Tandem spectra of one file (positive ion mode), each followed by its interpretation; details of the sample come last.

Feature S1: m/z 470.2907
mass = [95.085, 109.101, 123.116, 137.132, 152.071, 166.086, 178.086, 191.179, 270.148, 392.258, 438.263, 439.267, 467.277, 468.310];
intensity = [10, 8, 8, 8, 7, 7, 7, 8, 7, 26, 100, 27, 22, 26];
label = ["C7H11+", "C8H13+", "C9H15+", "C10H17+", "C8H10NO2+", "C9H12NO2+", "C10H12NO2+", "", "C17H20NO2+", "C26H34NO2+ (C2H6O3 lost)", "C27H36NO4+ (CH4O lost)", "", "", ""]
Call: Tentative composition C28H40NO5+. Retention 13.9 min.

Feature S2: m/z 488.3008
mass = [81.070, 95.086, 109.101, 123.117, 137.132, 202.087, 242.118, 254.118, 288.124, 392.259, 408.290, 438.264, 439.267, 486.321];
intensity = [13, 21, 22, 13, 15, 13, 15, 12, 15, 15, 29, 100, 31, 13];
label = ["C6H9+", "C7H11+", "C8H13+", "C9H15+", "C10H17+", "C12H12NO2+", "C15H16NO2+", "C16H16NO2+", "C16H18NO4+", "C26H34NO2+ (C2H8O4 lost)", "C27H38NO2+ (CH4O4 lost)", "C27H36NO4+ (CH6O2 lost)", "", ""]
Call: C28H42NO6+; most likely C28H41NO6 as [M+H]+. No structure assigned. Retention 12.6 min.

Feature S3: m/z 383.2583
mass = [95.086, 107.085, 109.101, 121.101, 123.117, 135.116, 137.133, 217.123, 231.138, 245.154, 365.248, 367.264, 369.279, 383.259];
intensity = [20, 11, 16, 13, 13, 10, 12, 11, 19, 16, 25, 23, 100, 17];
label = ["C7H11+", "C8H11+", "C8H13+", "C9H13+", "C9H15+", "C10H15+", "C10H17+", "C14H17O2+", "C15H19O2+", "C16H21O2+", "C25H33O2+ (H2O lost)", "", "", "C25H35O3+ (precursor)"]
Call: Tentative composition C25H35O3+. Retention 14.1 min.

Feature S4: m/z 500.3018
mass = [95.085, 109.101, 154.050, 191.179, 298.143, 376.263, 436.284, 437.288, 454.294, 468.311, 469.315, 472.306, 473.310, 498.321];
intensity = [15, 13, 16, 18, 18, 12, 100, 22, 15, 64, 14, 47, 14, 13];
label = ["C7H11+", "C8H13+", "C7H8NO3+", "", "C18H20NO3+", "C26H34NO+", "C28H38NO3+ (CH2O2 + H2O lost)", "", "C28H40NO4+ (CH2O2 lost)", "", "", "C28H42NO5+ (CO lost)", "", ""]
Call: C29H42NO6+; most likely C29H41NO6 as [M+H]+. No structure assigned. Retention 12.3 min.
Candidates for C29H41NO6 [M+H]+, with the chance of each: 0.13 SMTP-5, CC(C)=CCCC(C)=CCCC1(C)Oc2c(c(O)cc3c2CN(C(CC(C)C)C(=O)O)C3=O)CC1O | 0.05 SMTP-10L, CCC(C)C(C(=O)O)N1Cc2c(cc(O)c3c2OC(C)(CCC=C(C)CCC=C(C)C)C(O)C3)C1=O | 0.82 something else

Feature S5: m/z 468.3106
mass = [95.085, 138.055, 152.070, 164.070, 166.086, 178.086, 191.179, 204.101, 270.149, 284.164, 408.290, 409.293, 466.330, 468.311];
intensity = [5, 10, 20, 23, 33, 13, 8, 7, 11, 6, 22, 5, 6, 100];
label = ["C7H11+", "C7H8NO2+", "C8H10NO2+", "C9H10NO2+", "C9H12NO2+", "C10H12NO2+", "", "C12H14NO2+", "C17H20NO2+", "C18H22NO2+", "C27H38NO2+ (C2H4O2 lost)", "", "", "C29H42NO4+ (precursor)"]
Call: C29H42NO4+; most likely C29H41NO4 as [M+H]+. No structure assigned. Class: Prenol lipids. Retention 12.3 min.

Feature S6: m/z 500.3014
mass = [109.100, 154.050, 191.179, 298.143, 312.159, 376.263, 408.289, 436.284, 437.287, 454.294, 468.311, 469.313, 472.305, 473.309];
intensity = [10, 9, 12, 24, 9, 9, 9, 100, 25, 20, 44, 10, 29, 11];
label = ["C8H13+", "C7H8NO3+", "", "C18H20NO3+", "C19H22NO3+", "C26H34NO+", "C27H38NO2+ (C2H4O4 lost)", "C28H38NO3+ (CH2O2 + H2O lost)", "", "C28H40NO4+ (CH2O2 lost)", "", "", "C28H42NO5+ (CO lost)", ""]
Call: C29H42NO6+; most likely C29H41NO6 as [M+H]+. No structure assigned. Retention 12.3 min.
Candidates for C29H41NO6 [M+H]+, with the chance of each: 0.13 SMTP-5, CC(C)=CCCC(C)=CCCC1(C)Oc2c(c(O)cc3c2CN(C(CC(C)C)C(=O)O)C3=O)CC1O | 0.05 SMTP-10L, CCC(C)C(C(=O)O)N1Cc2c(cc(O)c3c2OC(C)(CCC=C(C)CCC=C(C)C)C(O)C3)C1=O | 0.82 something else

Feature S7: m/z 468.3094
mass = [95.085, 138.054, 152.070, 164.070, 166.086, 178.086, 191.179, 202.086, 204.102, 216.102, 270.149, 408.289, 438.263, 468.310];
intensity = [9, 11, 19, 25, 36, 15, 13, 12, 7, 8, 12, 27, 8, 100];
label = ["C7H11+", "C7H8NO2+", "C8H10NO2+", "C9H10NO2+", "C9H12NO2+", "C10H12NO2+", "", "C12H12NO2+", "C12H14NO2+", "C13H14NO2+", "C17H20NO2+", "C27H38NO2+ (C2H4O2 lost)", "C27H36NO4+ (C2H6 lost)", "C29H42NO4+ (precursor)"]
Call: C29H42NO4+; most likely C29H41NO4 as [M+H]+. No structure assigned. Class: Prenol lipids. Retention 12.9 min.

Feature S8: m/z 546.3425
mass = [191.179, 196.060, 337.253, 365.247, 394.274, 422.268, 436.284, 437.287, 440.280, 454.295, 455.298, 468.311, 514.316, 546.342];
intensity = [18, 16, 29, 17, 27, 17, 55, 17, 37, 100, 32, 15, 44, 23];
label = ["", "C9H10NO4+", "C24H33O+", "C25H33O2+", "C26H36NO2+", "", "C28H38NO3+", "", "C27H38NO4+", "C28H40NO4+ (C3H8O3 lost)", "", "C29H42NO4+ (C2H6O3 lost)", "C30H44NO6+ (CH4O lost)", "C31H48NO7+ (precursor)"]
Call: Tentatively COC1CC2C3(C)CCC4C(C)(C)CCCC4(C)C3CC(OC(C)=O)C2(C)C2=C1C(=O)N(CC(=O)O)C2OC or a related isomer (C31H47NO7, [M+H]+). Retention 13.1 min.
Candidates for C31H47NO7 [M+H]+, with the chance of each: 0.39 COC1CC2C3(C)CCC4C(C)(C)CCCC4(C)C3CC(OC(C)=O)C2(C)C2=C1C(=O)N(CC(=O)O)C2OC | 0.61 something else

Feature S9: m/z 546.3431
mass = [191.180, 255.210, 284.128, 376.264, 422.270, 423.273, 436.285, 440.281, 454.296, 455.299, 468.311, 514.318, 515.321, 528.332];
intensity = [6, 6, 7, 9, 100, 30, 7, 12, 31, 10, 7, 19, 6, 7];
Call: The ion is C31H48NO7+. Retention 13.6 min.

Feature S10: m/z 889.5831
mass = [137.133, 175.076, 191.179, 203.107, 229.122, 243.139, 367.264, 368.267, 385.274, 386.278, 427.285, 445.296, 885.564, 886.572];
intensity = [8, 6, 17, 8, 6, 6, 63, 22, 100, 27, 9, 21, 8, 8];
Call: By mass alone: 137.133 C10H17+. Retention 13.5 min.

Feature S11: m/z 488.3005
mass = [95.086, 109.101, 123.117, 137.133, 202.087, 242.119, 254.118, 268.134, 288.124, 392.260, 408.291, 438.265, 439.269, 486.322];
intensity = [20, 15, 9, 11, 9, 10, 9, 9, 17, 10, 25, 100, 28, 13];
label = ["C7H11+", "C8H13+", "C9H15+", "C10H17+", "C12H12NO2+", "C15H16NO2+", "C16H16NO2+", "C17H18NO2+", "C16H18NO4+", "C26H34NO2+ (C2H8O4 lost)", "C27H38NO2+ (CH4O4 lost)", "C27H36NO4+ (CH6O2 lost)", "", ""]
Call: C28H42NO6+; most likely C28H41NO6 as [M+H]+. No structure assigned. Retention 12.6 min.

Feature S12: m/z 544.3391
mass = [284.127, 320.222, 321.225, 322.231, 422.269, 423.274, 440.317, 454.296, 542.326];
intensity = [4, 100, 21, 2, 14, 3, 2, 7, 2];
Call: Ranked ion formulas (unconfirmed): C28H51NO7P+, score 0.59. Top candidate: [M+H]+ of C28H50NO7P. Retention 14.1 min.

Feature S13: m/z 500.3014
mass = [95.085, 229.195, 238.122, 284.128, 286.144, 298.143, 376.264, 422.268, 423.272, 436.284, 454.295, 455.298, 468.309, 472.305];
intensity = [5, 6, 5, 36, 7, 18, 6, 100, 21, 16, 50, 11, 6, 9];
label = ["C7H11+", "C17H25+", "C16H16NO+", "C17H18NO3+", "C17H20NO3+", "C18H20NO3+", "C26H34NO+", "C27H36NO3+ (C2H6O3 lost)", "", "C28H38NO3+ (CH2O2 + H2O lost)", "C28H40NO4+ (CH2O2 lost)", "", "", "C28H42NO5+ (CO lost)"]
Call: C29H42NO6+; most likely C29H41NO6 as [M+H]+. No structure assigned. Retention 12.5 min.

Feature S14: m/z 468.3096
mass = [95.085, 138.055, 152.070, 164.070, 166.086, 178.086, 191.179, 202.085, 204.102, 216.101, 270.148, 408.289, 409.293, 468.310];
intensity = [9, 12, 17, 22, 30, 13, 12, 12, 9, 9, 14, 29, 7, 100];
label = ["C7H11+", "C7H8NO2+", "C8H10NO2+", "C9H10NO2+", "C9H12NO2+", "C10H12NO2+", "", "C12H12NO2+", "C12H14NO2+", "C13H14NO2+", "C17H20NO2+", "C27H38NO2+ (C2H4O2 lost)", "", "C29H42NO4+ (precursor)"]
Call: C29H42NO4+; most likely C29H41NO4 as [M+H]+. No structure assigned. Retention 12.9 min.

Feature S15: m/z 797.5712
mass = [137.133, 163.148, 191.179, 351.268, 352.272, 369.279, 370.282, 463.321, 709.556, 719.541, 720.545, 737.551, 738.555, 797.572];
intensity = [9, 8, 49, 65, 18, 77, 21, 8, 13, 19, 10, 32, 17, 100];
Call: Losses from the precursor: C2H4O2 to 737.551. By mass alone: 163.148 C12H19+, 137.133 C10H17+. Retention 14.3 min.

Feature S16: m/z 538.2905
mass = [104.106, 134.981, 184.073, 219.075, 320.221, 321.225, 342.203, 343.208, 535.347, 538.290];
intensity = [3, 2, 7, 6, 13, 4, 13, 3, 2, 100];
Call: By mass alone: 104.106 C5H14NO+. Possible markers: 104.106 (choline). Ranked ion formulas (unconfirmed): C28H45NO7P+, score 0.09. Retention 12.8 min.

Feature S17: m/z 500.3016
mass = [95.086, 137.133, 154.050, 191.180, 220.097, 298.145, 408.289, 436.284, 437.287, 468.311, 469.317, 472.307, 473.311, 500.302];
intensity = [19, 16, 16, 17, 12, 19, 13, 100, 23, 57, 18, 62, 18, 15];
label = ["C7H11+", "C10H17+", "C7H8NO3+", "", "C12H14NO3+", "C18H20NO3+", "C27H38NO2+ (C2H4O4 lost)", "C28H38NO3+ (CH2O2 + H2O lost)", "", "", "", "C28H42NO5+ (CO lost)", "", "C29H42NO6+ (precursor)"]
Call: C29H42NO6+; most likely C29H41NO6 as [M+H]+. No structure assigned. Retention 12.3 min.
Candidates for C29H41NO6 [M+H]+, with the chance of each: 0.13 SMTP-5, CC(C)=CCCC(C)=CCCC1(C)Oc2c(c(O)cc3c2CN(C(CC(C)C)C(=O)O)C3=O)CC1O | 0.05 SMTP-10L, CCC(C)C(C(=O)O)N1Cc2c(cc(O)c3c2OC(C)(CCC=C(C)CCC=C(C)C)C(O)C3)C1=O | 0.82 something else

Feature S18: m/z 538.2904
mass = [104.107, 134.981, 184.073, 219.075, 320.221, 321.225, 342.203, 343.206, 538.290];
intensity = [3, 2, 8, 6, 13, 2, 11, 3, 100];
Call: Ranked ion formulas (unconfirmed): C26H46NNaO7P+, score 0.57. Top candidate: [M+Na]+ of C26H46NO7P. If C26H46NNaO7P+: fragments: 219.075 C7H17NaO4P+, 134.981 CH5NaO4P+, 104.107 C5H14NO+. Retention 12.8 min.

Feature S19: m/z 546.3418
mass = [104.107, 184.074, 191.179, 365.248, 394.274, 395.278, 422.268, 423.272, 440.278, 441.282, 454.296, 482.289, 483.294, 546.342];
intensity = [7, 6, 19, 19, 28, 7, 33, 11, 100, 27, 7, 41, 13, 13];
label = ["C5H14NO+", "", "", "C25H33O2+", "C26H36NO2+", "", "", "", "C27H38NO4+", "", "C28H40NO4+ (C3H8O3 lost)", "C29H40NO5+ (C2H8O2 lost)", "", "C31H48NO7+ (precursor)"]
Call: Tentatively COC1CC2C3(C)CCC4C(C)(C)CCCC4(C)C3CC(OC(C)=O)C2(C)C2=C1C(=O)N(CC(=O)O)C2OC or a related isomer (C31H47NO7, [M+H]+). Retention 12.5 min.
Candidates for C31H47NO7 [M+H]+, with the chance of each: 0.19 COC1CC2C3(C)CCC4C(C)(C)CCCC4(C)C3CC(OC(C)=O)C2(C)C2=C1C(=O)N(CC(=O)O)C2OC | 0.81 something else

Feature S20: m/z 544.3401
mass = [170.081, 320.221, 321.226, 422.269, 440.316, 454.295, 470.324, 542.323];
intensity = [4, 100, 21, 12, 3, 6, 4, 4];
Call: Ranked ion formulas (unconfirmed): C28H51NO7P+, score 0.52. Top candidate: [M+H]+ of C28H50NO7P. Retention 14.2 min.

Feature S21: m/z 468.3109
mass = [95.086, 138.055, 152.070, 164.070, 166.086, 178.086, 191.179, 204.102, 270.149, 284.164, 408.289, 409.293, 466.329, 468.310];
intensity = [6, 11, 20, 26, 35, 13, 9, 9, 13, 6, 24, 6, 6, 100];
label = ["C7H11+", "C7H8NO2+", "C8H10NO2+", "C9H10NO2+", "C9H12NO2+", "C10H12NO2+", "", "C12H14NO2+", "C17H20NO2+", "C18H22NO2+", "C27H38NO2+ (C2H4O2 lost)", "", "", "C29H42NO4+ (precursor)"]
Call: C29H42NO4+; most likely C29H41NO4 as [M+H]+. No structure assigned. Retention 12.3 min.

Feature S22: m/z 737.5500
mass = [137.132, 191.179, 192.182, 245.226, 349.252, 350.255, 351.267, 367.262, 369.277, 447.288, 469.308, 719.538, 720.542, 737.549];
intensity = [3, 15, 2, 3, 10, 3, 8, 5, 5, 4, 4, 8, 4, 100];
label = ["C10H17+", "", "", "C18H29+", "C25H33O+", "", "C25H35O+", "C25H35O2+", "C25H37O2+", "C30H39O3+", "C33H41O2+", "C50H71O3+ (H2O lost)", "", "C50H73O4+ (precursor)"]
Call: Tentative composition C50H73O4+. Retention 14.2 min.

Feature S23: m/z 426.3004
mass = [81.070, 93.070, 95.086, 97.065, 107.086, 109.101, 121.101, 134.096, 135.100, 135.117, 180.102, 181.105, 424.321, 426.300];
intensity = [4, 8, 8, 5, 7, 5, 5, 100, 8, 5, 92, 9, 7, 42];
label = ["C6H9+", "C7H9+", "C7H11+", "C6H9O+", "C8H11+", "C8H13+", "C9H13+", "C9H12N+", "", "C10H15+", "C10H14NO2+", "", "", "C27H40NO3+ (precursor)"]
Call: C27H40NO3+; most likely C27H39NO3 as [M+H]+. No structure assigned. Retention 14.0 min.
Candidates for C27H39NO3 [M+H]+, with the chance of each: 0.44 Spongidepsin, C#CCCCC1CC(C)CCC(C)CC(C)C(=O)N(C)C(Cc2ccccc2)C(=O)O1 | 0.56 something else

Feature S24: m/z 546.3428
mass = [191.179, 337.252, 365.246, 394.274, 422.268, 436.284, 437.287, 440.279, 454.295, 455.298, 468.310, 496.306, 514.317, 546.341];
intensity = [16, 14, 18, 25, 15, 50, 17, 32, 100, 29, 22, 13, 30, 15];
label = ["", "C24H33O+", "C25H33O2+", "C26H36NO2+", "", "C28H38NO3+", "", "C27H38NO4+", "C28H40NO4+ (C3H8O3 lost)", "", "C29H42NO4+ (C2H6O3 lost)", "C30H42NO5+ (CH6O2 lost)", "C30H44NO6+ (CH4O lost)", "C31H48NO7+ (precursor)"]
Call: Tentatively COC1CC2C3(C)CCC4C(C)(C)CCCC4(C)C3CC(OC(C)=O)C2(C)C2=C1C(=O)N(CC(=O)O)C2OC or a related isomer (C31H47NO7, [M+H]+). Retention 13.0 min.
Candidates for C31H47NO7 [M+H]+, with the chance of each: 0.39 COC1CC2C3(C)CCC4C(C)(C)CCCC4(C)C3CC(OC(C)=O)C2(C)C2=C1C(=O)N(CC(=O)O)C2OC | 0.61 something else

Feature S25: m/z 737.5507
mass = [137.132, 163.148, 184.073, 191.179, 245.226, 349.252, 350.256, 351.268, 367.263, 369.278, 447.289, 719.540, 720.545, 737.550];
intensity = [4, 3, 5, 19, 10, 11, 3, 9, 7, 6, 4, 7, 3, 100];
label = ["C10H17+", "C12H19+", "", "", "C18H29+", "C25H33O+", "", "C25H35O+", "C25H35O2+", "C25H37O2+", "C30H39O3+", "C50H71O3+ (H2O lost)", "", "C50H73O4+ (precursor)"]
Call: Tentative composition C50H73O4+. Retention 14.2 min.

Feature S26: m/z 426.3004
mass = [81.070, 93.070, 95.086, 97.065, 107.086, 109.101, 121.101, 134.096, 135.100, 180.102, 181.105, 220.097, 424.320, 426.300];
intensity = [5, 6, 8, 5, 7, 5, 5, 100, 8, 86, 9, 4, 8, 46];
label = ["C6H9+", "C7H9+", "C7H11+", "C6H9O+", "C8H11+", "C8H13+", "C9H13+", "C9H12N+", "", "C10H14NO2+", "", "C12H14NO3+", "", "C27H40NO3+ (precursor)"]
Call: C27H40NO3+; most likely C27H39NO3 as [M+H]+. No structure assigned. Retention 14.0 min.
Candidates for C27H39NO3 [M+H]+, with the chance of each: 0.44 Spongidepsin, C#CCCCC1CC(C)CCC(C)CC(C)C(=O)N(C)C(Cc2ccccc2)C(=O)O1 | 0.56 something else

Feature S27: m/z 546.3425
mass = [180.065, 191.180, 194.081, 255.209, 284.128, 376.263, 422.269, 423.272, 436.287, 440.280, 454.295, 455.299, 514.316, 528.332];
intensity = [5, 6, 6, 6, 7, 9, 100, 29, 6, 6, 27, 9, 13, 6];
label = ["C9H10NO3+", "", "C10H12NO3+", "C19H27+", "C17H18NO3+", "", "", "", "C28H38NO3+", "C27H38NO4+", "C28H40NO4+ (C3H8O3 lost)", "", "C30H44NO6+ (CH4O lost)", "C31H46NO6+ (H2O lost)"]
Call: Tentatively COC1CC2C3(C)CCC4C(C)(C)CCCC4(C)C3CC(OC(C)=O)C2(C)C2=C1C(=O)N(CC(=O)O)C2OC or a related isomer (C31H47NO7, [M+H]+). Retention 13.6 min.
Candidates for C31H47NO7 [M+H]+, with the chance of each: 0.39 COC1CC2C3(C)CCC4C(C)(C)CCCC4(C)C3CC(OC(C)=O)C2(C)C2=C1C(=O)N(CC(=O)O)C2OC | 0.61 something else

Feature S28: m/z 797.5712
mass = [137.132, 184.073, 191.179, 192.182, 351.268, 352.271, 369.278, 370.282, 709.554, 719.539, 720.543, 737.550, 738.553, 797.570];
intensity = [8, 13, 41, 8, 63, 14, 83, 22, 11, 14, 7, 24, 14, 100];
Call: Losses from the precursor: C2H4O2 to 737.550. By mass alone: 137.132 C10H17+. Retention 14.3 min.

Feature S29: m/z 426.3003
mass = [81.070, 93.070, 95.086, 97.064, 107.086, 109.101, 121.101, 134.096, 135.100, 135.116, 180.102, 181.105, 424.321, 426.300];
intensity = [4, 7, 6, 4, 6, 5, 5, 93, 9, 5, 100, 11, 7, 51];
label = ["C6H9+", "C7H9+", "C7H11+", "", "C8H11+", "C8H13+", "C9H13+", "C9H12N+", "", "C10H15+", "C10H14NO2+", "", "", "C27H40NO3+ (precursor)"]
Call: C27H40NO3+; most likely C27H39NO3 as [M+H]+. No structure assigned. Retention 13.9 min.
Candidates for C27H39NO3 [M+H]+, with the chance of each: 0.44 Spongidepsin, C#CCCCC1CC(C)CCC(C)CC(C)C(=O)N(C)C(Cc2ccccc2)C(=O)O1 | 0.56 something else

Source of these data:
Species: Hyrtios (sponge)
Study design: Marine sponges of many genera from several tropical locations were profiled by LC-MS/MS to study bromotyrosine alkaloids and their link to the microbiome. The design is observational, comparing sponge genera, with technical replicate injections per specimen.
Sample: material: frozen sponge tissue; setting: Solomon Islands; extract: dichloromethane-methanol (1:1); method: C18 reversed phase, positive ESI, Bruker ImpactII Qq-TOF
Project: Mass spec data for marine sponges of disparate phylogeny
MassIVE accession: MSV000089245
